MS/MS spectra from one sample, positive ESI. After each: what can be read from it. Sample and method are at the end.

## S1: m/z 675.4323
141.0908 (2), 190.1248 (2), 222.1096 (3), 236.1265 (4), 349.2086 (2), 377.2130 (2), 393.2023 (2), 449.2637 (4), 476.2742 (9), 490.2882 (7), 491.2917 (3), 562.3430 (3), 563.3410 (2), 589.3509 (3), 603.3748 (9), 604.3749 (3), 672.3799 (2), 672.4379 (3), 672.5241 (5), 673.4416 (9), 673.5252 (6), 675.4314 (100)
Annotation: Tentative composition C34H60N4NaO8+. This scan alone may not settle the call. Retention 6.9 min.

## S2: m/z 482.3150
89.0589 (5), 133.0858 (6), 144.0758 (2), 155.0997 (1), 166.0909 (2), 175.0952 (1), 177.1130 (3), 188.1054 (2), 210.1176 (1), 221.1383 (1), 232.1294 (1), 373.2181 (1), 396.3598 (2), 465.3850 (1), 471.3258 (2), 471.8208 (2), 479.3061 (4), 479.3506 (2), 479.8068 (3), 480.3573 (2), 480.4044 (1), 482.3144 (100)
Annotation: Low-mass fragments fit 144.0758 C5H10N3O2+, 133.0858 C6H13O3+, 89.0589 C4H9O2+. Possible markers: 133.0858 (polyethylene glycol unit), 89.0589 (polyethylene glycol unit). No formula scored well. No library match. Retention 6.9 min.

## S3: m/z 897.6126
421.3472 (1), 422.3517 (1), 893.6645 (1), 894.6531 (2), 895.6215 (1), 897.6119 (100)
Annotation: Tentative composition C44H90NaO16+. This ion alone may not settle the call. Retention 6.9 min.

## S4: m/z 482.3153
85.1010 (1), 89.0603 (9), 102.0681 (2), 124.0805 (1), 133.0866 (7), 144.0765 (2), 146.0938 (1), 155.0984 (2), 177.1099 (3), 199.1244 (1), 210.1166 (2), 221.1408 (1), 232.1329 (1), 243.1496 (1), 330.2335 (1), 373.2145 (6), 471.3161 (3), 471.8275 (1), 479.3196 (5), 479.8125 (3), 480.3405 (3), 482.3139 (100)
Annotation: Low-mass fragments fit 144.0765 C5H10N3O2+, 85.1010 C6H13+. No formula scored well. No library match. Retention 6.9 min.

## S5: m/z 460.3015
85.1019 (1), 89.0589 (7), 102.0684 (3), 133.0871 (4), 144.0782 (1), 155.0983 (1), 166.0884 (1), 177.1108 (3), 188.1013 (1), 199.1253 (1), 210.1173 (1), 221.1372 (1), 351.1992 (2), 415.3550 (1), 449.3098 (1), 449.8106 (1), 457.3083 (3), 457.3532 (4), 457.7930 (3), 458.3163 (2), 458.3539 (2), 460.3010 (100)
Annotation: Low-mass fragments fit 89.0589 C4H9O2+. Possible markers: 89.0589 (polyethylene glycol unit). No formula scored well. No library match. Retention 6.9 min.

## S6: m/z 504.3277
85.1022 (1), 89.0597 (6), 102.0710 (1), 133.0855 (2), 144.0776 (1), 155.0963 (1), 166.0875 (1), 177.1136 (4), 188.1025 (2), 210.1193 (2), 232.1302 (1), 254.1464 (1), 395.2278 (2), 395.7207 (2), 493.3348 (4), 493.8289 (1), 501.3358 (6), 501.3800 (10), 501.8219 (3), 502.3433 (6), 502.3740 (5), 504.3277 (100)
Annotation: Low-mass fragments fit 133.0855 C6H13O3+, 89.0597 C4H9O2+. Possible markers: 133.0855 (polyethylene glycol unit), 89.0597 (polyethylene glycol unit). No formula scored well. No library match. Retention 6.9 min.

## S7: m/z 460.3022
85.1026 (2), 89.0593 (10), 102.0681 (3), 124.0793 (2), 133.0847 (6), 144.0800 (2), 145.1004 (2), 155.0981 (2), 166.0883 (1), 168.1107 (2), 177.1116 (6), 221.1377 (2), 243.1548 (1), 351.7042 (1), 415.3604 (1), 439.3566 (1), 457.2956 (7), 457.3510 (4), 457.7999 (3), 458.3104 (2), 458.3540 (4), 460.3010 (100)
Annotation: Low-mass fragments fit 145.1004 C11H13+, 144.0800 C10H10N+, 89.0593 C4H9O2+. Possible markers: 89.0593 (polyethylene glycol unit). No formula scored well. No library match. Retention 6.9 min.

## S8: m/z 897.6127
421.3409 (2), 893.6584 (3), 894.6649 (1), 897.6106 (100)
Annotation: Tentative composition C44H90NaO16+. This ion alone may not settle the call. Retention 6.9 min.
